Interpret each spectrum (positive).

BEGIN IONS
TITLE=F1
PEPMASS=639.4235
145.0989 9
147.0799 3 C10H11O+
147.1164 6
155.0861 4
157.1027 7
159.1164 4
165.0914 3 C10H13O2+
171.1157 5
173.0960 4 C12H13O+
173.1319 4
197.1324 5 C15H17+
199.1455 3
201.1278 5
209.1284 3
213.1289 3
235.1653 3 C13H24NaO2+
239.1245 9 C11H20NaO4+
297.2117 3
325.2172 3
327.2270 3 C20H32NaO2+
337.2515 4 C24H33O+
341.2144 3
343.2258 3 C22H31O3+
356.2657 3 C22H37NaO2+•
357.2822 5
399.2131 6
407.2742 3 C22H40NaO5+
417.2210 4
423.2890 3 C28H39O3+
459.3071 3
565.3478 5 C33H50NaO6+
566.3512 3
582.4579 5
599.3700 3
637.4308 6
639.4215 100 precursor
END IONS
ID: Tentative composition C37H60NaO7+. Retention time: 5.1 min.
Ranked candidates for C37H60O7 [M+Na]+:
21% CC(=O)OC1CCC2(C)C3=C(CCC2C1(C)C)C1(C)CCC(C(CCC=C(C)C)COC2OCC(O)C(O)C2O)C1(C)CC3
79% other

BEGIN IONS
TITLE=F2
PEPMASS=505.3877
145.1005 19
147.0784 6
147.1158 19
149.0952 13 C10H13O+
149.1309 5
155.0839 10
157.1013 27
159.1159 9
161.0959 6 C11H13O+
161.1327 11
163.1121 5
163.1454 8
169.1047 4
171.1162 17
172.1245 7
173.1314 41
174.1367 5
175.1118 27 C12H15O+
183.1158 4 C14H15+
185.1290 5
187.1498 8
189.1273 9 C13H17O+
191.1425 100 C13H19O+
192.1456 12
197.1311 8 C15H17+
199.1477 5 C15H19+
201.1615 6
207.1393 8
211.1460 4
215.1405 21
233.1530 13 C15H21O2+
263.2396 4
319.1874 8
427.3581 5
469.3646 7 C31H49O3+
487.3699 4
END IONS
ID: Tentative composition C31H53O5+. Retention time: 5.2 min.

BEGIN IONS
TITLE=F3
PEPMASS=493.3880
145.1001 27
147.0789 23 C10H11O+
147.1151 17
149.0950 28 C10H13O+
151.1113 20 C10H15O+
152.1125 5
157.1004 23
158.1051 9
159.1152 12
161.0936 7
163.0768 6
165.0900 100 C10H13O2+
166.0918 14
173.1313 9
175.1122 33
176.1148 7
183.1009 76 C10H15O3+
184.1042 10
185.1316 5
193.1218 22 C12H17O2+
194.1228 6
201.1617 13
203.1405 5
205.1196 7
223.0965 7 C12H15O4+
279.1540 8
459.3295 5
491.3319 31
END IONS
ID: Tentative composition C30H53O5+. Retention time: 5.2 min.

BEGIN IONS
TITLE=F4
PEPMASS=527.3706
145.1006 12
147.1138 5
149.0966 11
149.1309 6
155.0839 9
157.1008 10
159.1158 14
161.0947 5 C11H13O+
167.1424 8 C11H19O+
169.0979 4
171.1159 8
173.1300 5
175.1117 4 C12H15O+
181.1042 5
183.1164 5 C14H15+
185.1346 4
193.1207 5 C12H17O2+
195.1059 5
197.1297 6
199.1489 4
225.1649 4
227.1401 5 C14H20NaO+
229.1571 4 C16H21O+
237.1640 7 C18H21+
247.1295 11 C13H20NaO3+
255.1769 6
273.1848 12 C18H25O2+
291.2111 5
309.2226 10
315.1882 5
327.2304 18 C22H31O2+
369.2403 14 C22H34NaO3+
411.2863 20 C25H40NaO3+
412.2933 5 C25H41NaO3+•
525.3539 31
527.3702 100 precursor
END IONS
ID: Tentative composition C31H52NaO5+. Another ion of the same compound would help confirm this. Retention time: 5.2 min.

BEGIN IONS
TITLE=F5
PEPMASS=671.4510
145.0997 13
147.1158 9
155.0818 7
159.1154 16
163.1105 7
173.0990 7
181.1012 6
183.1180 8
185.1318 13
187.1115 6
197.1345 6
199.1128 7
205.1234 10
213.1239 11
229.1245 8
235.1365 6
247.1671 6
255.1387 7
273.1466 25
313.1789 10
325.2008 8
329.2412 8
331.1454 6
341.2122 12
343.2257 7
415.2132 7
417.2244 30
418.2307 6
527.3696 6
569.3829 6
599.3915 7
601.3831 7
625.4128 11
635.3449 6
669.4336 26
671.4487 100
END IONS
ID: Unknown. Retention time: 5.2 min.

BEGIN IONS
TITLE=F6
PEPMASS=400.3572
145.1001 89
146.1030 14
147.1158 100
148.1190 15
149.0955 9 C10H13O+
149.1319 33 C11H17+
155.0841 11 C12H11+
156.1368 65 C9H18NO+
157.1004 25
157.1413 9
159.1156 56
161.1314 71
169.0995 11
170.1538 49 C10H20NO+
171.1160 22
171.1555 10
173.1304 29
175.1468 43 C13H19+
182.1542 12 C11H20NO+
183.1159 12 C14H15+
184.1690 49 C11H22NO+
185.1312 19
187.1461 34
189.1298 10
189.1629 18 C14H21+
196.1662 12
198.1845 28 C12H24NO+
199.1472 11 C15H19+
201.1619 18
203.1833 12
212.2018 16
213.1637 11 C16H21+
215.1809 14
238.2146 11 C15H28NO+
313.2516 10 C22H33O+
400.3591 31 precursor
END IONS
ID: [M+H]+ of C27H45NO; probably amylamine-C22:5, CCC=CCC=CCC=CCC=CCC=CCCCCCC(=O)NCCCCC or a near isomer. Retention time: 5.2 min.
Ranked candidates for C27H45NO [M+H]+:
36% amylamine-C22:5, CCC=CCC=CCC=CCC=CCC=CCCCCCC(=O)NCCCCC
64% other

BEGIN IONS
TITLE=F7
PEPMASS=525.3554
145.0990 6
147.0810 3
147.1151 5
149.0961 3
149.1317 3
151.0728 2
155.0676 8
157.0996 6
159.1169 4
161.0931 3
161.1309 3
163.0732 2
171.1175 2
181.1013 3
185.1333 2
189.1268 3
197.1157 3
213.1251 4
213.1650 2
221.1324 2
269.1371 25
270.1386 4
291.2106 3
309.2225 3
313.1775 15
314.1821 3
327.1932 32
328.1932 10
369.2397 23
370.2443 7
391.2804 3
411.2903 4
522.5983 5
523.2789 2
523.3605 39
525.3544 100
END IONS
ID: By mass alone: 149.1317 C11H17+, 149.0961 C10H13O+. Retention time: 5.2 min.

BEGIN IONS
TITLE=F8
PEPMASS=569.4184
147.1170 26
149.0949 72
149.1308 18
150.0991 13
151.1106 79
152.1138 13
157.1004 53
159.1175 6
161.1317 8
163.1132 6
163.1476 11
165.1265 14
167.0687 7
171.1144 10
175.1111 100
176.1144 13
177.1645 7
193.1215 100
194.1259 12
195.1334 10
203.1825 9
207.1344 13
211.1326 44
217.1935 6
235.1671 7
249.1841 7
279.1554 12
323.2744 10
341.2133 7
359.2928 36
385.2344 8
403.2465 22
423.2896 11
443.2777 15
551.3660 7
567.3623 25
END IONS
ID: By mass alone: 163.1476 C12H19+. Retention time: 5.3 min.

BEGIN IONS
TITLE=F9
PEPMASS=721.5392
145.1009 18
147.1162 11
149.0948 15 C10H13O+
153.0902 8 C9H13O2+
157.1025 11
159.1169 23
161.0957 9 C11H13O+
161.1315 10
167.0808 9
171.1147 16
173.1309 10
175.1471 8 C13H19+
177.0899 8 C11H13O2+
183.1159 9 C14H15+
185.1318 12
187.1114 12 C13H15O+
187.1483 9 C14H19+
195.1147 9
197.1297 14
199.1461 9
203.1091 8
211.1463 8 C16H19+
235.1343 12
309.2235 9
325.2169 8
327.2313 10 C22H31O2+
329.2439 8
331.2675 8
341.2121 14
355.2622 100 C24H35O2+
356.2671 35
357.2743 11
371.2567 14 C24H35O3+
373.2026 12
373.2717 17 C24H37O3+
719.4535 9
END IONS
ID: [M+H]+ of C46H72O6; probably CCC=CCC=CCC=CCC=CCC=CCCCCCC(=O)OC1CCC2(C)C(C1)CC(O)C1C2CC(O)C2(C)C(C(C)CCC(=O)O)CCC12 or a near isomer. Likely class: Steroids and steroid derivatives. Retention time: 5.3 min.
Ranked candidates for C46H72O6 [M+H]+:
40% CCC=CCC=CCC=CCC=CCC=CCCCCCC(=O)OC1CCC2(C)C(C1)CC(O)C1C2CC(O)C2(C)C(C(C)CCC(=O)O)CCC12
60% other

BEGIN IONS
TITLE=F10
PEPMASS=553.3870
145.0670 1
145.1006 2
153.0902 1 C9H13O2+
155.0837 1
157.0999 1
159.0789 1 C11H11O+
159.1168 1
161.0957 1 C11H13O+
165.0495 1
169.1009 1
179.0707 1
199.1107 1 C14H15O+
199.1496 1
205.1217 1 C13H17O2+
211.1456 1
215.1398 1 C13H20NaO+
225.1491 1
227.1428 1 C16H19O+
247.1380 1
273.1458 10 C15H22NaO3+
274.1495 2
299.2066 1
313.1910 1
341.2089 1
351.2292 2 C22H32NaO2+
367.2234 2 C22H32NaO3+
368.2229 1
369.2381 2 C22H34NaO3+
370.2409 1
370.2738 2
535.3735 3 C33H52NaO4+
536.3769 1
550.6299 1
551.3659 3
551.6356 1
553.3870 100 precursor
END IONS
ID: Tentative composition C33H54NaO5+. Retention time: 5.3 min.

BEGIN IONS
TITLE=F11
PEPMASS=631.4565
145.0638 28 C10H9O+
145.1000 45
147.0791 28 C10H11O+
149.0937 28
155.0848 27 C12H11+
157.0997 36
159.1165 32
161.0957 36 C11H13O+
169.1011 34
171.1159 41
173.0955 29 C12H13O+
175.1102 42 C12H15O+
183.1156 32 C14H15+
187.1119 36 C13H15O+
191.1070 32
195.1150 30
197.1313 30 C15H17+
199.1114 36 C14H15O+
201.1281 28
215.1432 34 C15H19O+
229.1215 28 C15H17O2+
233.1534 98 C15H21O2+
237.2204 38 C16H29O+
285.1852 24 C19H25O2+
301.1807 26
323.2003 54 C22H27O2+
341.2108 88 C22H29O3+
359.2225 61
377.2333 28
555.4030 29 C35H55O5+
573.4142 100 C35H57O6+
574.4130 44
595.4406 25
613.4482 67
614.4518 29
631.4572 38 precursor
END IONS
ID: Tentative composition C38H63O7+. Retention time: 5.3 min.

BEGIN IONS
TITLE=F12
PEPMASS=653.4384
145.0662 1
145.0990 4
147.1158 2
149.0954 2 C10H13O+
157.1020 4
159.1151 2
161.0961 1 C11H13O+
161.1315 1
171.1158 3
173.1319 1
175.1102 1 C12H15O+
183.1171 1
185.1321 2
187.0741 1 C12H11O2+
187.1139 1
191.1440 5
192.1470 1
197.1310 2 C15H17+
205.1248 1
207.0983 2 C10H16NaO3+
229.1198 1 C13H18NaO2+
269.1356 1 C12H22NaO5+
327.1573 3 C20H23O4+
327.2342 4
328.2307 1
381.2006 1 C22H30NaO4+
399.2155 6 C24H31O5+
400.2162 1
401.1909 3 C21H30NaO6+
401.2283 2 C22H34NaO5+
402.2406 1
421.2930 1 C25H41O5+
471.3466 2 C30H47O4+
595.3906 1
651.4227 2
653.4395 100 precursor
END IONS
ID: Tentative composition C38H62NaO7+. Another ion of the same compound would help confirm this. Retention time: 5.3 min.

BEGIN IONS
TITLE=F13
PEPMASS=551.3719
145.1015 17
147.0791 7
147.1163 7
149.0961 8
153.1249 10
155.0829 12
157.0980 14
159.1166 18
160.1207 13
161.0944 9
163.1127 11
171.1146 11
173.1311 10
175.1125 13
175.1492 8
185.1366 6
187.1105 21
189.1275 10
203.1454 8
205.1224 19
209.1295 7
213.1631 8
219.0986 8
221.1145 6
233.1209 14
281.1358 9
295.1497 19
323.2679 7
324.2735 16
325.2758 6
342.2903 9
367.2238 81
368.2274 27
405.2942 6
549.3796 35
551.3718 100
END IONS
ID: By mass alone: 149.0961 C10H13O+. Retention time: 5.5 min.

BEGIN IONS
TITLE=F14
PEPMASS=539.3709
145.0985 10
147.1161 12
149.0955 12 C10H13O+
151.0734 7
153.1255 7
155.0645 13
157.1012 23
159.1132 8
163.0724 5 C8H12NaO2+
163.1205 8
169.0986 15
171.1140 7
175.1165 6
179.1003 8
181.1190 13 C9H18NaO2+
185.1322 8
193.1288 5
207.1016 10 C12H15O3+
207.1364 9 C13H19O2+
219.1344 6 C12H20NaO2+
237.1052 5
241.1884 6
259.1294 34 C14H20NaO3+
261.1869 7
263.2392 5
265.1399 6 C13H22NaO4+
269.1363 100 C14H21O5+
270.1346 5
271.1426 5
279.1230 5 C15H19O5+
309.2211 6 C22H29O+
320.2056 5
327.2063 9
369.2409 7 C24H33O3+
405.2961 19 C23H42NaO4+
537.3777 96
END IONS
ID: Tentative composition C32H52NaO5+. Retention time: 5.5 min.

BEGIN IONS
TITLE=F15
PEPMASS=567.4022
145.1009 1
147.0808 1 C10H11O+
149.0944 1
155.0836 1
157.0998 1
159.1161 1
163.0711 1
165.0904 1 C10H13O2+
167.0844 1 C13H11+
171.1187 1
173.0963 1 C12H13O+
173.1319 1
175.1099 1
177.1283 1
179.1032 1 C9H16NaO2+
181.0801 1
201.1678 1
205.0830 1 C10H14NaO3+
205.1179 1
209.1307 1 C16H17+
241.1039 1 C10H18NaO5+
287.1622 12 C18H23O3+
288.1672 1
299.1620 1
329.2469 1 C22H33O2+
351.2273 2 C22H32NaO2+
352.2328 1
367.2243 2 C22H32NaO3+
369.2368 3 C22H34NaO3+
370.2729 1
549.3927 5
550.3979 1
564.4047 1
565.3633 2
565.3975 2
567.4018 100
END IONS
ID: Tentative composition C34H56NaO5+. Another ion of the same compound would help confirm this. Retention time: 5.6 min.

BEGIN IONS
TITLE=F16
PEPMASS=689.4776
145.0999 38
147.0800 17 C10H11O+
147.1172 16
149.0960 21 C10H13O+
155.0849 16 C12H11+
157.1004 28
159.1149 24
161.0960 22 C11H13O+
161.1320 14
169.0995 25
171.1175 25
173.1307 21
183.1167 15 C14H15+
185.1304 27
187.1111 18 C13H15O+
187.1468 15 C14H19+
197.1301 13
199.1453 14
201.1245 15
211.1130 18
213.1645 15
215.1427 14 C15H19O+
231.1378 14 C15H19O2+
243.1375 14 C16H19O2+
245.1530 15 C16H21O2+
287.1621 38 C18H23O3+
301.1770 12
323.1997 29 C22H27O2+
327.2309 21 C22H31O2+
341.2102 100 C22H29O3+
342.2132 25
343.2250 18 C22H31O3+
355.2636 38
359.2239 29
686.4694 38
687.4667 16
END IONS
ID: Tentative composition C44H65O6+. Retention time: 5.6 min.

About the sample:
Mass spectrometer: maXis
Material: synthetic acyl ester mixture with fatty acid C22:5
Run type: standard
Method: LC-MS/MS, maXis Q-ToF, positive mode
Project: Synthetic mixtures of acyl esters
Keywords: acyl esters, lipid
